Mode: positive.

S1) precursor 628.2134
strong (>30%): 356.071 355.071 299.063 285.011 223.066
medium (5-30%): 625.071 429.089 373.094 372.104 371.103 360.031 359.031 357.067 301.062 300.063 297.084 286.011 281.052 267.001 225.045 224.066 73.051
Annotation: Reads as siloxane background ion. Confidence 0.95. RT = 543 s

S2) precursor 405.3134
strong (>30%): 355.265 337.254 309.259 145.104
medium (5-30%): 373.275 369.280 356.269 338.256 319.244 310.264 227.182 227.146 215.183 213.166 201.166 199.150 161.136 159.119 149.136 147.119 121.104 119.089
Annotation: Best ion formula, uncertain: C27H42NaO+. Another ion of the same compound would help confirm this. RT = 405 s

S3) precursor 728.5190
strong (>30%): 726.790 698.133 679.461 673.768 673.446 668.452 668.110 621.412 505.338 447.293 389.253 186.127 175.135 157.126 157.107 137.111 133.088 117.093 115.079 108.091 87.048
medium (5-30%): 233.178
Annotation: Low-mass fragments fit 117.093 C6H13O2+. RT = 555 s

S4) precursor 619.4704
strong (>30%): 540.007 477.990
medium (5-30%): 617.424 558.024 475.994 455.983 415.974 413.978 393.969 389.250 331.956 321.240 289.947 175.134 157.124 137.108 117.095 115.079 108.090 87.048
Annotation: Low-mass fragments fit 157.124 C9H17O2+, 137.108 C8H13N2+. RT = 519 s

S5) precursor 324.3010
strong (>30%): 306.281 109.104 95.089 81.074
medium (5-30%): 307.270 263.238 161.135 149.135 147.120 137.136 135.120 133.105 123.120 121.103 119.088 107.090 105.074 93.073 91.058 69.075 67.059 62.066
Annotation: Low-mass fragments fit 149.135 C11H17+, 121.103 C9H13+. RT = 437 s

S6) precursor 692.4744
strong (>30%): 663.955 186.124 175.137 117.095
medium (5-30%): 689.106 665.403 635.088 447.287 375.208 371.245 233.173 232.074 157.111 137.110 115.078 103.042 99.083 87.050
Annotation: Low-mass fragments fit 137.110 C8H13N2+, 115.078 C6H11O2+. RT = 506 s

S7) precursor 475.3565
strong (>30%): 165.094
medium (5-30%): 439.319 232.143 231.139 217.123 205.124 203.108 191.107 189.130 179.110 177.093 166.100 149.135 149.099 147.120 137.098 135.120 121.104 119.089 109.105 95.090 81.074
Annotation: Low-mass fragments fit 149.135 C11H17+, 137.098 C9H13O+. RT = 420 s

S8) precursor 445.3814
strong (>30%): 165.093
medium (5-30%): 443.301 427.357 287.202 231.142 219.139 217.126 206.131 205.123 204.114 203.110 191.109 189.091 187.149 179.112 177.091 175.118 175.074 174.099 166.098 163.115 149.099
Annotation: Ranked ion formulas (unconfirmed): C28H49N2O2+ (51% of fragment height). RT = 501 s

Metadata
Species: Mus musculus
Acquired on: impact
Extract: 50% methanol
Latitude and longitude as deposited: 32.84 N, 117.26 W
Method: LC-MS C18 positive ESI, maXis Impact
Health: Chagas disease (infected)
Infection phase: pre
Treatment: Trypanosoma cruzi infection (CL+Luc)
Material: feces
Time: day 0 post-infection
Tags: Chagas, fecal, Trypanosoma cruzi
MassIVE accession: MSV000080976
